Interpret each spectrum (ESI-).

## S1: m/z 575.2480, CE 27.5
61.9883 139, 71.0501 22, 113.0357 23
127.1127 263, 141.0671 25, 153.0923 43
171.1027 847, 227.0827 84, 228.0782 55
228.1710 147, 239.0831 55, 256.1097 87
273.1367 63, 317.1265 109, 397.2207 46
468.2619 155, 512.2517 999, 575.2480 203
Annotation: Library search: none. No confident formula. Low-mass fragments fit 171.1027 C9H15O3-, 127.1127 C8H15O-.

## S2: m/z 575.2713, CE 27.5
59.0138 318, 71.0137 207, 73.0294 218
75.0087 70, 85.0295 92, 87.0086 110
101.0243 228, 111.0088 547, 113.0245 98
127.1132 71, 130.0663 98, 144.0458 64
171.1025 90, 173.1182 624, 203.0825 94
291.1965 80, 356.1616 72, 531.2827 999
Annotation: Best ion formula, uncertain: C27H43O13-. (p = 0.86).
Peaks:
  59.0138 C2H3O2-
  71.0137 C3H3O2-
  73.0294 C3H5O2-
  75.0087 C2H3O3-
  85.0295 C4H5O2-
  87.0086 C3H3O3-
  101.0243 C4H5O3-
  111.0088 C5H3O3-
  113.0245 C5H5O3-
  127.1132 C8H15O-
  171.1025 C9H15O3-
  173.1182 C9H17O3-
  291.1965 C18H27O3-
  531.2827 C26H43O11- loss of CO2

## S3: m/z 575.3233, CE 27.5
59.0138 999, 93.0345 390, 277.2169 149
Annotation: C32H47O9-; most likely C32H48O9 as [M-H]-. No structure assigned. Class: Steroids and steroid derivatives. (p = 0.76).
Peaks:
  59.0138 C2H3O2-
  93.0345 C6H5O-
  277.2169 C18H29O2-
Structure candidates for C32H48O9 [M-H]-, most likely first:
  Oleandrin, COC1CC(OC2CCC3(C)C(CCC4C3CCC3(C)C(C5=CC(=O)OC5)C(OC(C)=O)CC43O)C2)OC(C)C1O, p=37%
  not listed, p=63%

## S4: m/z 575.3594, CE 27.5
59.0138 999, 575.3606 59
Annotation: C33H51O8-; most likely C33H52O8 as [M-H]-. No structure assigned. (p = 0.74).
Peaks:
  59.0138 C2H3O2-
  575.3606 C33H51O8- precursor
Structure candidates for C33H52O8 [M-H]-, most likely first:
  Agosterol A, CC(=O)OC1C=C2C3CCC(C(C)C(O)CCC(C)C)C3(C)CC(O)C2C2(C)CCC(OC(C)=O)C(OC(C)=O)C12, p=22%
  not listed, p=78%

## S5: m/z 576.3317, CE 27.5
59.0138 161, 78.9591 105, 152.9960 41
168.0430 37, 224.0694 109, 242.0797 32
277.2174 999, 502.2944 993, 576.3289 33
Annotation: C28H51NO9P-; most likely C26H48NO7P as [M+CH3COO]-. No structure assigned. Class: Glycerophospholipids. (p = 0.85).
Peaks:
  59.0138 C2H3O2-
  78.9591 O3P-
  152.9960 C3H6O5P-
  224.0694 C7H15NO5P-
  277.2174 C18H29O2-
  502.2944 C25H45NO7P- loss of C3H6O2
  576.3289 C28H51NO9P- precursor

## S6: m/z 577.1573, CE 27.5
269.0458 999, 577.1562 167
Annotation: [M-H]- of C27H30O14; probably Rhoifolin, CC1OC(OC2C(Oc3cc(O)c4c(=O)cc(-c5ccc(O)cc5)oc4c3)OC(CO)C(O)C2O)C(O)C(O)C1O or a near isomer. (p = 0.81).
Peaks:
  269.0458 C15H9O5-
  577.1562 C27H29O14- precursor
Structure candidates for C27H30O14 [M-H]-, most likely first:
  Rhoifolin, CC1OC(OC2C(Oc3cc(O)c4c(=O)cc(-c5ccc(O)cc5)oc4c3)OC(CO)C(O)C2O)C(O)C(O)C1O, p=30%
  CC1OC(OC2C(Oc3ccc(-c4coc5cc(O)cc(O)c5c4=O)cc3)OC(CO)C(O)C2O)C(O)C(O)C1O, p=5%
  not listed, p=65%

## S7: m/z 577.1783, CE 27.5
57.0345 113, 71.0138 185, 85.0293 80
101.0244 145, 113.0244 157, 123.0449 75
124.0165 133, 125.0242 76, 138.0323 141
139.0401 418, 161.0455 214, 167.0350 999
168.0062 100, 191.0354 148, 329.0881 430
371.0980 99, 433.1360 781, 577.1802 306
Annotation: Best ion formula, uncertain: C24H33O16-. (p = 0.58).
Peaks:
  57.0345 C3H5O-
  71.0138 C3H3O2-
  85.0293 C4H5O2-
  101.0244 C4H5O3-
  113.0244 C5H5O3-
  123.0449 C7H7O2-
  124.0165 C6H4O3-•
  125.0242 C6H5O3-
  138.0323 C7H6O3-•
  139.0401 C7H7O3-
  161.0455 C6H9O5-
  167.0350 C8H7O4-
  168.0062 C7H4O5-•
  191.0354 C10H7O4-
  329.0881 C14H17O9-
  371.0980 C16H19O10-
  433.1360 C18H25O12- loss of C6H8O4
  577.1802 C24H33O16- precursor

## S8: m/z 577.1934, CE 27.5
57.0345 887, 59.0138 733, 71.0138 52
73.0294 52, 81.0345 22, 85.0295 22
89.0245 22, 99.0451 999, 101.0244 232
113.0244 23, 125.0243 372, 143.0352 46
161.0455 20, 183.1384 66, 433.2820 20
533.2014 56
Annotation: Best ion formula, uncertain: C28H33O13-. (p = 0.81).
Peaks:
  57.0345 C3H5O-
  59.0138 C2H3O2-
  71.0138 C3H3O2-
  73.0294 C3H5O2-
  99.0451 C5H7O2-
  101.0244 C4H5O3-
  125.0243 C6H5O3-
  143.0352 C6H7O4-

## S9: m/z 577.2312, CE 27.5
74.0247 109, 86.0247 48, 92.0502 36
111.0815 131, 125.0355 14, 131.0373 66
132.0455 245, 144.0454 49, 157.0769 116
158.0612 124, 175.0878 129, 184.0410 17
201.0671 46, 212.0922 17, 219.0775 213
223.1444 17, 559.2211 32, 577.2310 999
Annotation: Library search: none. No confident formula. Losses from the precursor: H2O to 559.2211. Low-mass fragments fit 157.0769 C10H9N2-, 125.0355 C5H5N2O2-, 111.0815 C7H11O-, 92.0502 C6H6N-, 86.0247 C3H4NO2-, 74.0247 C2H4NO2-. Commonly read as 74.0247 (glycinate), though other structures fit.

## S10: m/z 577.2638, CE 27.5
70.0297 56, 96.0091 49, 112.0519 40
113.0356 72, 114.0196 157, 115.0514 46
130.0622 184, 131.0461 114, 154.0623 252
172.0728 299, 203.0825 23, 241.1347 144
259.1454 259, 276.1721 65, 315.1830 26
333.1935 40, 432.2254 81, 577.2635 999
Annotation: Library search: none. Ranked ion formulas (unconfirmed): C26H37N6O9- (100% of fragment height). Low-mass fragments fit 172.0728 C6H10N3O3-, 154.0623 C6H8N3O2-, 115.0514 C4H7N2O2-, 114.0196 C4H4NO3-, 113.0356 C4H5N2O2-, 112.0519 C4H6N3O-, 96.0091 C4H2NO2-, 70.0297 C3H4NO-.

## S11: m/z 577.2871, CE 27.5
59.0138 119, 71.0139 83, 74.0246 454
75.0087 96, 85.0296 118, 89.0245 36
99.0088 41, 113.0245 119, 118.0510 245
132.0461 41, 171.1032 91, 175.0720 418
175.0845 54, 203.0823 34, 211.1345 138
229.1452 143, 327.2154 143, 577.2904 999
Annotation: Best ion formula, uncertain: C28H41N4O9-. (p = 0.58).
Peaks:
  59.0138 C2H3O2-
  71.0139 C3H3O2-
  74.0246 C2H4NO2-
  75.0087 C2H3O3-
  85.0296 C4H5O2-
  89.0245 C3H5O3-
  99.0088 C4H3O3-
  113.0245 C5H5O3-
  118.0510 C4H8NO3-
  132.0461 C8H6NO-
  171.1032 C9H15O3-
  175.0720 C6H11N2O4-
  175.0845 C5H11N4O3-
  203.0823 C11H11N2O2-
  211.1345 C12H19O3-
  229.1452 C12H21O4-
  327.2154 C13H31N2O7-
  577.2904 C28H41N4O9- precursor

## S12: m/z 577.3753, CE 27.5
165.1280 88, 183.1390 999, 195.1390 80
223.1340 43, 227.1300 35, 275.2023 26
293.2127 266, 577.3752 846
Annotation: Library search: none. Ranked ion formulas (unconfirmed): C34H49N4O4- (91% of fragment height).

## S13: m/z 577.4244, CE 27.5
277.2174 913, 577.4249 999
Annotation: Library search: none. Ranked ion formulas (unconfirmed): C31H62O7P- (73% of fragment height); C38H57O4- (73% of fragment height). The first would be C31H63O7P as [M-H]-.

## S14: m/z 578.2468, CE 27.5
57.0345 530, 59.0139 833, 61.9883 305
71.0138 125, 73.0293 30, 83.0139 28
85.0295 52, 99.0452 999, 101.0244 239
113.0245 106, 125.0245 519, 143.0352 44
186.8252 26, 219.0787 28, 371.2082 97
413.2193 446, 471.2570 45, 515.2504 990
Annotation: Best ion formula, uncertain: C25H40NO14-. (p = 0.85).
Peaks:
  57.0345 C3H5O-
  59.0139 C2H3O2-
  71.0138 C3H3O2-
  85.0295 C4H5O2-
  99.0452 C5H7O2-
  101.0244 C4H5O3-
  113.0245 C5H5O3-
  125.0245 C6H5O3-
  143.0352 C6H7O4-
  371.2082 C19H31O7-
  413.2193 C21H33O8- loss of C4H7NO6

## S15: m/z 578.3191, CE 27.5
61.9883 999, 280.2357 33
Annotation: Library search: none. No confident formula.

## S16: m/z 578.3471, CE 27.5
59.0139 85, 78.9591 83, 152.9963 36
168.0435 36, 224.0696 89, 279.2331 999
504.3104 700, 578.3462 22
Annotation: A weak lead: LPC 18:2, C26H50NO7P, [M+CH3COO]-. (p = 0.50).
Peaks:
  59.0139 C2H3O2-
  78.9591 O3P-
  224.0696 C7H15NO5P-
  279.2331 C18H31O2-
  504.3104 C25H47NO7P- loss of C3H6O2
  578.3462 C28H53NO9P- precursor

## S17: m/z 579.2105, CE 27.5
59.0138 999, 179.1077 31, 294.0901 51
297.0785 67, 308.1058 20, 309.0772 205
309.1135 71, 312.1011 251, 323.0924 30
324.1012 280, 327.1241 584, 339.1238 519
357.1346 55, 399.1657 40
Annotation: [M+CH3COO]- of C26H32O11; probably Dehydrodiconiferyl alcohol 4-O-beta-D-glucopyranoside, COc1cc(C2Oc3c(OC)cc(C=CCO)cc3C2CO)ccc1OC1OC(CO)C(O)C(O)C1O or a near isomer. Class: 2-arylbenzofuran flavonoids. (p = 0.80).
Peaks:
  59.0138 C2H3O2-
  309.0772 C18H13O5-
  309.1135 C19H17O4-
  312.1011 C18H16O5-•
  324.1012 C19H16O5-•
  327.1241 C19H19O5-
  339.1238 C20H19O5-
  357.1346 C20H21O6-
  399.1657 C19H27O9- loss of C9H8O4
Structure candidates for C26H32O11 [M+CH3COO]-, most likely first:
  Dehydrodiconiferyl alcohol 4-O-beta-D-glucopyranoside, COc1cc(C2Oc3c(OC)cc(C=CCO)cc3C2CO)ccc1OC1OC(CO)C(O)C(O)C1O, p=36%
  COc1cc(C2Oc3c(OC)cc(C=CCO)cc3C2COC2OC(CO)C(O)C(O)C2O)ccc1O, p=10%
  COc1cc(C2Oc3c(OC)cc(C=CCOC4OC(CO)C(O)C(O)C4O)cc3C2CO)ccc1O, p=10%
  COc1cc(C2Oc3c(OC)cc(C4(O)CC4)cc3C2CO)ccc1OC1OC(CO)C(O)C(O)C1O, p=4%
  not listed, p=40%

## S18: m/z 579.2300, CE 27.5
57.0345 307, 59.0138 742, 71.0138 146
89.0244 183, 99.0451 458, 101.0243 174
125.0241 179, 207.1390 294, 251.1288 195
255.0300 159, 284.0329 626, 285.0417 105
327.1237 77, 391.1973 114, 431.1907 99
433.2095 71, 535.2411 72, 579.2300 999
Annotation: Best ion formula, uncertain: C25H39O15-. (p = 0.84).
Peaks:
  57.0345 C3H5O-
  59.0138 C2H3O2-
  71.0138 C3H3O2-
  89.0244 C3H5O3-
  99.0451 C5H7O2-
  101.0243 C4H5O3-
  125.0241 C6H5O3-
  207.1390 C13H19O2-
  251.1288 C14H19O4-
  284.0329 C15H8O6-•
  285.0417 C15H9O6-
  391.1973 C18H31O9- loss of C7H8O6
  433.2095 C20H33O10- loss of C5H6O5
  535.2411 C24H39O13- loss of CO2
  579.2300 C25H39O15- precursor

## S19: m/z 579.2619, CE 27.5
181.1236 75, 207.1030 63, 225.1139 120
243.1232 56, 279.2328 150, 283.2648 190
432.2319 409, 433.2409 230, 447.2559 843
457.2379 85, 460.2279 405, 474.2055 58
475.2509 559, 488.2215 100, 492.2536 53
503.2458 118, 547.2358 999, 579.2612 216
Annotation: Best ion formula, uncertain: C34H35N4O5-. (p = 0.51).
Peaks:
  181.1236 C11H17O2-
  207.1030 C12H15O3-
  225.1139 C12H17O4-
  433.2409 C29H29N4- loss of C5H6O5
  460.2279 C32H30NO2- loss of C2H5N3O3
  474.2055 C27H28N3O5- loss of C7H7N
  488.2215 C28H30N3O5- loss of C6H5N
  503.2458 C32H31N4O2- loss of C2H4O3
  547.2358 C33H31N4O4- loss of CH4O
  579.2612 C34H35N4O5- precursor

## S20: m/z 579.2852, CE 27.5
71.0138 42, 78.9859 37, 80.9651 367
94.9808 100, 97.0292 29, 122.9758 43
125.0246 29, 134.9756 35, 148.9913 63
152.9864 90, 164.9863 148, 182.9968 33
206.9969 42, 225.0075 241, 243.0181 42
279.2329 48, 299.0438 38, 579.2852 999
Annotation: Probably SQMG 18:2, C27H48O11S, as [M-H]-. (p = 0.85).
Peaks:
  71.0138 C3H3O2-
  78.9859 CH3O2S-
  80.9651 HO3S-
  94.9808 CH3O3S-
  97.0292 C5H5O2-
  122.9758 C2H3O4S-
  125.0246 C6H5O3-
  134.9756 C3H3O4S-
  148.9913 C4H5O4S-
  152.9864 C3H5O5S-
  164.9863 C4H5O5S-
  182.9968 C4H7O6S-
  206.9969 C6H7O6S-
  225.0075 C6H9O7S-
  243.0181 C6H11O8S-
  279.2329 C18H31O2-
  299.0438 C9H15O9S-
  579.2852 C27H47O11S- precursor

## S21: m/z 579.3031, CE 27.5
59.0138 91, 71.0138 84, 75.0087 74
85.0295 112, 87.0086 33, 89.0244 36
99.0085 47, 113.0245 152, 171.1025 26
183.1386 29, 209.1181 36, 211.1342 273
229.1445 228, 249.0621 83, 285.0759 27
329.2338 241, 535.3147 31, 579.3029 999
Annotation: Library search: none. Ranked ion formulas (unconfirmed): C27H47O13- (94% of fragment height). If C27H47O13-: peaks explained: 535.3147 C26H47O11-, 329.2338 C18H33O5-, 249.0621 C9H13O8-, 229.1445 C12H21O4-, 211.1342 C12H19O3-, 209.1181 C12H17O3-, 183.1386 C11H19O2-, 171.1025 C9H15O3-, 113.0245 C5H5O3-, 99.0085 C4H3O3-, 89.0244 C3H5O3-, 87.0086 C3H3O3-, 85.0295 C4H5O2-, 75.0087 C2H3O3-, 71.0138 C3H3O2-, 59.0138 C2H3O2-. Losses from the precursor: CO2 to 535.3147.

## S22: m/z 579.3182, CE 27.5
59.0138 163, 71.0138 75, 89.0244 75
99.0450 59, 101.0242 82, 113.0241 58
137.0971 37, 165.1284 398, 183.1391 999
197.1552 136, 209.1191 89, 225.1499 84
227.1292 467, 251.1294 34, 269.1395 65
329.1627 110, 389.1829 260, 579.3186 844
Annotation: C31H47O10-; most likely C31H48O10 as [M-H]-. No structure assigned. (p = 0.73).
Peaks:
  59.0138 C2H3O2-
  71.0138 C3H3O2-
  89.0244 C3H5O3-
  99.0450 C5H7O2-
  101.0242 C4H5O3-
  113.0241 C5H5O3-
  165.1284 C11H17O-
  183.1391 C11H19O2-
  197.1552 C12H21O2-
  209.1191 C12H17O3-
  225.1499 C13H21O3-
  227.1292 C12H19O4-
  269.1395 C14H21O5-
  389.1829 C18H29O9- loss of C13H18O
  579.3186 C31H47O10- precursor

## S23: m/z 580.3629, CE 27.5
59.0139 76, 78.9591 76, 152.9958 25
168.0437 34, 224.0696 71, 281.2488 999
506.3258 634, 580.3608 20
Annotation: A weak lead: LPC 18:1, C26H52NO7P, [M+CH3COO]-. (p = 0.58).
Peaks:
  59.0139 C2H3O2-
  78.9591 O3P-
  224.0696 C7H15NO5P-
  281.2488 C18H33O2-
  506.3258 C25H49NO7P- loss of C3H6O2
  580.3608 C28H55NO9P- precursor

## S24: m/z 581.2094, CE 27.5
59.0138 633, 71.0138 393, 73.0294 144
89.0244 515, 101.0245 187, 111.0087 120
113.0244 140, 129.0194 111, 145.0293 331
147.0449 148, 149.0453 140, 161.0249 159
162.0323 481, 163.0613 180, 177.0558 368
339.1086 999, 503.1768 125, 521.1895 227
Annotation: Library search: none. Ranked ion formulas (unconfirmed): C24H37O16- (100% of fragment height). If C24H37O16-: peaks explained: 521.1895 C22H33O14-, 503.1768 C22H31O13-, 339.1086 C16H19O8-, 177.0558 C10H9O3-, 163.0613 C6H11O5-, 161.0249 C9H5O3-, 149.0453 C5H9O5-, 147.0449 C9H7O2-, 145.0293 C9H5O2-, 129.0194 C5H5O4-, 113.0244 C5H5O3-, 111.0087 C5H3O3-, 101.0245 C4H5O3-, 89.0244 C3H5O3-, 73.0294 C3H5O2-, 71.0138 C3H3O2-, 59.0138 C2H3O2-. Losses from the precursor: C2H4O2 to 521.1895.

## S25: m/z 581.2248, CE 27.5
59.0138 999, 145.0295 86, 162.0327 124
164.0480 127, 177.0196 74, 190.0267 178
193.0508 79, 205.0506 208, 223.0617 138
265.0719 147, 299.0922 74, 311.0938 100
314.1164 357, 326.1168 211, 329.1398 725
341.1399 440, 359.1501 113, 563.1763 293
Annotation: Best ion formula, uncertain: C28H37O13-. (p = 0.83).
Peaks:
  59.0138 C2H3O2-
  145.0295 C9H5O2-
  162.0327 C9H6O3-•
  164.0480 C9H8O3-•
  177.0196 C9H5O4-
  190.0267 C10H6O4-•
  193.0508 C10H9O4-
  205.0506 C11H9O4-
  223.0617 C11H11O5-
  265.0719 C13H13O6-
  299.0922 C17H15O5-
  311.0938 C18H15O5-
  314.1164 C18H18O5-•
  326.1168 C19H18O5-•
  329.1398 C19H21O5-
  341.1399 C20H21O5-
  359.1501 C20H23O6-

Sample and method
Source given for the study: Astragalus membranaceus
Instrument: Q Exactive
Study: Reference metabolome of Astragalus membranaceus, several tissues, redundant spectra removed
